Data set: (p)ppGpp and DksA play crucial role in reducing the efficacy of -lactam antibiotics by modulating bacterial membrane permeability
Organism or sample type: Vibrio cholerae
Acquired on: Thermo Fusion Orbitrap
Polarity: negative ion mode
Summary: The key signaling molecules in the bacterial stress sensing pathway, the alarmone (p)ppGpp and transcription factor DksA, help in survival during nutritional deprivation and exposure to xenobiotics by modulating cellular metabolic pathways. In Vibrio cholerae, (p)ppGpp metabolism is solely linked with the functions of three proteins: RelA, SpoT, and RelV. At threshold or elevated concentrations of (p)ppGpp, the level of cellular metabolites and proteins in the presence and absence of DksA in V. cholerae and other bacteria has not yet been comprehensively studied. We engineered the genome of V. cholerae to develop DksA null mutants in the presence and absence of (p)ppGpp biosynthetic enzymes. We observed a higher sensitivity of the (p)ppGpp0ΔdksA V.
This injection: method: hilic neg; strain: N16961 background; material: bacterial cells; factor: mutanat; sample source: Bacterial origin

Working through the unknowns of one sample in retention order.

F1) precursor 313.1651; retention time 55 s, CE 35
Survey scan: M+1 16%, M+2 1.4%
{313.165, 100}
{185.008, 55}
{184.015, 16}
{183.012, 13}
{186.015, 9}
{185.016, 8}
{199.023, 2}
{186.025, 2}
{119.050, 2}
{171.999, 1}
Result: Best ion formula, uncertain: C17H27O3S-. The selected precursor is its M+2 isotope peak.

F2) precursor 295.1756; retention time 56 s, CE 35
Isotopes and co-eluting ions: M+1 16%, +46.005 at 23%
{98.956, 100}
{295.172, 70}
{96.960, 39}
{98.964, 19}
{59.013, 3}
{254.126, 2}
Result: Reads as inorganic or metal-containing ion. Estimated probability 0.80.

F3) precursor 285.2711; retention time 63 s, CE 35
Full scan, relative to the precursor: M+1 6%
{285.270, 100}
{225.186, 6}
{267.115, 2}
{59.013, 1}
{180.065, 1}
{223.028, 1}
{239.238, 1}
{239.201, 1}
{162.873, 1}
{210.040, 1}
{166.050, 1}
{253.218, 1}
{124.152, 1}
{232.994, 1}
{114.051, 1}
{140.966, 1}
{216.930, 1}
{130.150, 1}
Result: No confident formula. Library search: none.

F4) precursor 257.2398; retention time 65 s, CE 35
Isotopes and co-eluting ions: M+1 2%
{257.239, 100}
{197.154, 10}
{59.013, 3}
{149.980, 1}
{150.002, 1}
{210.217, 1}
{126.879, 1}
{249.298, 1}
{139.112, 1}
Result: No confident formula. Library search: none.

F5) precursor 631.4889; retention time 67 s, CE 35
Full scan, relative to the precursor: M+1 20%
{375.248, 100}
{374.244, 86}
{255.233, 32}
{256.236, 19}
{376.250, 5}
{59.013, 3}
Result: Tentative formulas, best first: C34H67N2O8- (51% of fragment height). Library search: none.

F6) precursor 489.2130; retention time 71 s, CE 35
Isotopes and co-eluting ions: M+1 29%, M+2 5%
{59.013, 100} "C2H3O2-"
{149.060, 9} "C9H9O2-"
Result: Best ion formula, uncertain: C26H33O9-. Estimated probability 0.79.

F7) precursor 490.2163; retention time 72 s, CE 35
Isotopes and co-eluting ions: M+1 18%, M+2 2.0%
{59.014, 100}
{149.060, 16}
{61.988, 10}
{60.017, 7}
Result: Best ion formula, uncertain: C26H33O9-. The selected precursor is its M+1 isotope peak. Estimated probability 0.77.

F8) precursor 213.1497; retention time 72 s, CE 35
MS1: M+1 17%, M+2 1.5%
{59.013, 100} "C2H3O2- (C10H18O lost)"
{213.149, 65} "precursor"
{129.055, 17} "C6H9O3- (C6H12 lost)"
{150.004, 16}
{169.159, 14} "C11H21O- (CO2 lost)"
{149.976, 13}
{61.988, 11}
{149.967, 11}
{147.192, 10}
{149.986, 8}
Result: Composition C12H21O3-; not identified further. A better scan would help confirm this. Estimated probability 0.96.

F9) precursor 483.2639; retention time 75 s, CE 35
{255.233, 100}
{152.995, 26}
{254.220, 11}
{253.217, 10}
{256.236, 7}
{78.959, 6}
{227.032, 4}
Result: A weak lead: LPG 16:1, C22H43O9P, [M-H]-. The selected precursor is its M+2 isotope peak. Estimated probability 0.65. The spectrum may be mixed.

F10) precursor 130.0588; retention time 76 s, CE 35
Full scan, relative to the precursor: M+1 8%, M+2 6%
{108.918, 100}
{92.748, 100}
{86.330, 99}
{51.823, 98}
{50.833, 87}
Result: Best ion formula, uncertain: C6H9O3-. The selected precursor is its M+1 isotope peak.

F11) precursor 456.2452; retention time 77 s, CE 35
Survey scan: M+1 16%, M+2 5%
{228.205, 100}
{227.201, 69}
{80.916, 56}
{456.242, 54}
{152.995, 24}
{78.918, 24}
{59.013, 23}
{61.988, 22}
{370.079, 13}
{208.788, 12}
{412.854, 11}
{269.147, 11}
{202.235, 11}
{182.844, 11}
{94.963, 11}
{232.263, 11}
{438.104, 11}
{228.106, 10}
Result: Composition C20H40O9P-; not identified further. The selected precursor is its M+1 isotope peak.

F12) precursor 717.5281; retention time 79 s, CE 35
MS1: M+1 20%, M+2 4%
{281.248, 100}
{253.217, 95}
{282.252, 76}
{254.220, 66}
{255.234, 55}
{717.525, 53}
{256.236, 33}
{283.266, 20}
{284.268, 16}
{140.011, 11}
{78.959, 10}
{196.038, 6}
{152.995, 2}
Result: Composition C39H75NO8P-; not identified further. The selected precursor is its M+1 isotope peak.

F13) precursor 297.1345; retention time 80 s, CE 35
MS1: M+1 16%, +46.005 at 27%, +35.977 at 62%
{101.024, 100} "C4H5O3- (C11H16O3 lost)"
{163.061, 90} "C6H11O5- (C9H10O lost)"
{59.014, 83} "C2H3O2-"
{73.029, 53} "C3H5O2-"
{71.013, 41} "C3H3O2-"
{183.012, 30}
{85.029, 23} "C4H5O2-"
{134.046, 22}
{173.035, 22}
{157.893, 17}
{96.908, 17}
{151.901, 17}
{191.126, 17}
{164.023, 16}
{57.034, 16} "C3H5O-"
{71.016, 16}
{62.088, 15}
{109.939, 14}
Result: C15H21O6-; most likely C15H22O6 as [M-H]-. No structure assigned. Estimated probability 0.71.
Chance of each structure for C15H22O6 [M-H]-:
  2-[2-(4-methoxyphenyl)ethoxy]-6-methyloxane-3,4,5-triol, COc1ccc(CCOC2OC(C)C(O)C(O)C2O)cc1 0.24
  none of these 0.76

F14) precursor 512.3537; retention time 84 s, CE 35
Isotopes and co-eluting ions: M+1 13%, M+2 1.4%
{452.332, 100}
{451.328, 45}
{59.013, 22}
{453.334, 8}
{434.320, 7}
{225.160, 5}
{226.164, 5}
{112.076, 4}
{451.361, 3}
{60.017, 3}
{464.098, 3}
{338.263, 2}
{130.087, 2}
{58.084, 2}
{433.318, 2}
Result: Best ion formula, uncertain: C26H47N4O6-. The selected precursor is its M+1 isotope peak.

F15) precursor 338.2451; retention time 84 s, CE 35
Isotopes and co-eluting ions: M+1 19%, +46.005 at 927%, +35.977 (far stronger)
{338.244, 100} "precursor"
{112.076, 13} "C6H10NO-"
{130.087, 13} "C6H12NO2-"
{129.103, 12} "C6H13N2O-"
{320.233, 10} "C18H30N3O2- (H2O lost)"
{134.047, 9}
{224.176, 8} "C12H22N3O- (C6H10O2 lost)"
{59.013, 8} "C2H3O2-"
{225.161, 6} "C12H21N2O2- (C6H11NO lost)"
{149.977, 6}
{150.000, 6}
{68.995, 5}
{183.011, 4}
{150.007, 4}
{150.024, 4}
{321.999, 4}
{112.985, 3}
{169.009, 3}
Result: Best ion formula, uncertain: C18H32N3O3-. Estimated probability 0.70.
Chance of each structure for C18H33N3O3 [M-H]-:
  O=C1CCCCCNC(=O)CCCCCNC(=O)CCCCCN1 0.38
  none of these 0.62
